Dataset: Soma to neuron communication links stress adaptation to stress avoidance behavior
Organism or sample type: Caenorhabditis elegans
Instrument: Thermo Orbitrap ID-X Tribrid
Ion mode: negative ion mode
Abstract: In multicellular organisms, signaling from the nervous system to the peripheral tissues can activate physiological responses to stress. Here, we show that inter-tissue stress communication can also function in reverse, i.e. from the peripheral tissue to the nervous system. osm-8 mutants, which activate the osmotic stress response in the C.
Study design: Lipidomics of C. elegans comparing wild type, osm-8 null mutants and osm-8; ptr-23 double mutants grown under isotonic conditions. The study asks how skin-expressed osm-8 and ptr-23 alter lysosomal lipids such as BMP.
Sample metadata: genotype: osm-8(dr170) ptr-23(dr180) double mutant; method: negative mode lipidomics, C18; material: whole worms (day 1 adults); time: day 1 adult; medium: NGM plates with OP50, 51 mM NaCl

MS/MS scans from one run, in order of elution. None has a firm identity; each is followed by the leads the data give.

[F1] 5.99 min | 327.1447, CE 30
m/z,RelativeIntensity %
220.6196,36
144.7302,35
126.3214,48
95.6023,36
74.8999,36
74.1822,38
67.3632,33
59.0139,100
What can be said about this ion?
Tentative composition C16H23O7-. This scan alone may not settle the call. Much of the strong signal is not assigned to this ion. The spectrum may be mixed.

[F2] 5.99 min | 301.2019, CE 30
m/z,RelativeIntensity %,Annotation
301.2017,42,C16H29O5- precursor
250.7340,18,
224.9108,18,
187.9023,22,
157.0039,23,
87.0089,29,C3H3O3-
59.0137,100,C2H3O2-
What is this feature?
Composition C16H29O5-; not identified further. This scan alone may not settle the call. (p = 0.94) The spectrum may be mixed.

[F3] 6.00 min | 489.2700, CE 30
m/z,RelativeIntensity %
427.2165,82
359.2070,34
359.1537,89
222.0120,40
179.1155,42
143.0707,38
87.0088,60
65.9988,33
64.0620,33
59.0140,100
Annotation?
Tentative composition C24H41O10-. This scan alone may not settle the call. Much of the strong signal is not assigned to this ion. The spectrum may be mixed.

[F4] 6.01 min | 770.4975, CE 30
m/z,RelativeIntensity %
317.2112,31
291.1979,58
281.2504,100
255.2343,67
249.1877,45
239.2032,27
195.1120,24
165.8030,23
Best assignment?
Tentative composition C41H73NO10P-. This scan alone may not settle the call.

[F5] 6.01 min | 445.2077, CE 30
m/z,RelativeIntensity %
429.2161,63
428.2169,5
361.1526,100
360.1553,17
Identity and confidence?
Tentative composition C21H33O10-. This scan alone may not settle the call. The spectrum may be mixed.

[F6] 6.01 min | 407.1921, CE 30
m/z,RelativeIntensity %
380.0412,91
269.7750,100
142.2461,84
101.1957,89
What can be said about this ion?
Tentative composition C18H31O10-. This scan alone may not settle the call. Much of the strong signal is not assigned to this ion.

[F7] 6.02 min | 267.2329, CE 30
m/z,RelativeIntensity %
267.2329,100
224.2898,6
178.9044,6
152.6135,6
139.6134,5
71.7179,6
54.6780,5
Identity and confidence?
Composition C17H31O2-; not identified further. This scan alone may not settle the call.

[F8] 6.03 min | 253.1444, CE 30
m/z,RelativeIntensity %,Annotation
227.2647,22,
209.1551,100,C13H21O2- (loss of CO2)
116.1376,22,
Best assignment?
C14H21O4-; most likely C14H22O4 as [M-H]-. No structure assigned. (p = 0.83) The spectrum may be mixed.
Ranked candidates for C14H22O4 [M-H]-: C=C1C(=O)OC(CCCCCCCC)C1C(=O)O: 26%; 4-methyl-2-octyl-5-oxo-2H-furan-3-carboxylic acid, CCCCCCCCC1OC(=O)C(C)=C1C(=O)O: 4%; not listed: 70%

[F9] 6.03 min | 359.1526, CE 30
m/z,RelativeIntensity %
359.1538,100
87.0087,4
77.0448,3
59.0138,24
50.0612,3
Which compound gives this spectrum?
Tentative composition C17H25O8-. The selected precursor is its M+2 isotope peak. (p = 0.72) The spectrum may be mixed.

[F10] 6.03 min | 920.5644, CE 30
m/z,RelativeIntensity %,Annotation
728.7479,29,
575.6105,36,
305.2492,100,C20H33O2-
121.0291,61,C7H5O2-
Best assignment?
Tentative composition C50H83NO12P-. Class: Glycerophospholipids. (p = 0.72)

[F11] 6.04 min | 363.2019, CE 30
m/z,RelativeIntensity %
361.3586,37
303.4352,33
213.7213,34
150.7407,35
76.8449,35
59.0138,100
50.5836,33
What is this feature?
Composition C17H31O8-; not identified further. This scan alone may not settle the call. Much of the strong signal is not assigned to this ion.

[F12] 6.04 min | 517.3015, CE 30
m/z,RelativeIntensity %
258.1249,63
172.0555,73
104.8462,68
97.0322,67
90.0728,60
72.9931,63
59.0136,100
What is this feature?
Tentative composition C26H45O10-. This ion alone may not settle the call. Much of the strong signal is not assigned to this ion. The spectrum may be mixed.

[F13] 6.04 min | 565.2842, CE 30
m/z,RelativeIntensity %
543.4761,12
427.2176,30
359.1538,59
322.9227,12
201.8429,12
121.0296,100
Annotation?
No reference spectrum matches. Tentative formulas, best first: C30H47O6P2- 0.80. Under C30H47O6P2-: main product ions: 427.2176 C22H37O4P2-, 359.1538 C17H29O4P2-, 121.0296 C7H5O2-.

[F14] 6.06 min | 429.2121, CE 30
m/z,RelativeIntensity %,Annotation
429.2133,100,C21H33O9- precursor
155.9168,13,
113.0617,17,C6H9O2-
87.0089,18,C3H3O3-
59.0139,66,C2H3O2-
What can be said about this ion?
Tentative composition C21H33O9-. (p = 0.85) The spectrum may be mixed.

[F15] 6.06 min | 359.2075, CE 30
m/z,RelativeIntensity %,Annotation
252.4644,13,
105.3145,13,
94.3805,12,
63.4406,14,
59.0137,100,C2H3O2-
57.7613,14,
What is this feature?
Composition C18H31O7-; not identified further. This scan alone may not settle the call. (p = 0.96) The spectrum may be mixed.

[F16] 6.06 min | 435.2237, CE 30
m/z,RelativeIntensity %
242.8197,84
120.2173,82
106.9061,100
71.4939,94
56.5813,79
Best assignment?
Tentative composition C20H35O10-. This scan alone may not settle the call. Much of the strong signal is not assigned to this ion.

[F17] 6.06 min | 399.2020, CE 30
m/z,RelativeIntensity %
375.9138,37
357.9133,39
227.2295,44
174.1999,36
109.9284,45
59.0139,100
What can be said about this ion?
Tentative composition C20H31O8-. This scan alone may not settle the call. Much of the strong signal is not assigned to this ion. The spectrum may be mixed.

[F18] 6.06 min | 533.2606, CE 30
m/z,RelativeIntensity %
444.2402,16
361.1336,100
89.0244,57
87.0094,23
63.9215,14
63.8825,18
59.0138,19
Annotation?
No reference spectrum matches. No formula scored well.

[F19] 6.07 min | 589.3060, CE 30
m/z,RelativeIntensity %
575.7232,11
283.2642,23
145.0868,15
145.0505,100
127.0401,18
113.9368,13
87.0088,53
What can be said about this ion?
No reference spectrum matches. No formula scored well.

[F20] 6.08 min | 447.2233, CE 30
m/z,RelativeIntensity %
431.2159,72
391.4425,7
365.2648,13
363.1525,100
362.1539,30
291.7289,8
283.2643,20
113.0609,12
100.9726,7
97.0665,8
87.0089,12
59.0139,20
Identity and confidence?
Tentative composition C21H35O10-. This scan alone may not settle the call. Much of the strong signal is not assigned to this ion. The spectrum may be mixed.

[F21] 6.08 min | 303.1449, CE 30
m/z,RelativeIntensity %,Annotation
303.1439,19,C14H23O7- precursor
226.0645,17,
87.0090,32,C3H3O3-
59.0138,100,C2H3O2-
Best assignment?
Composition C14H23O7-; not identified further. This scan alone may not settle the call. (p = 0.96) The spectrum may be mixed.

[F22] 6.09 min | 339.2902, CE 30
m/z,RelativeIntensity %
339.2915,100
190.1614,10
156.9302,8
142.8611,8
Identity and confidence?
Tentative composition C21H39O3-. This scan alone may not settle the call. The spectrum may be mixed.
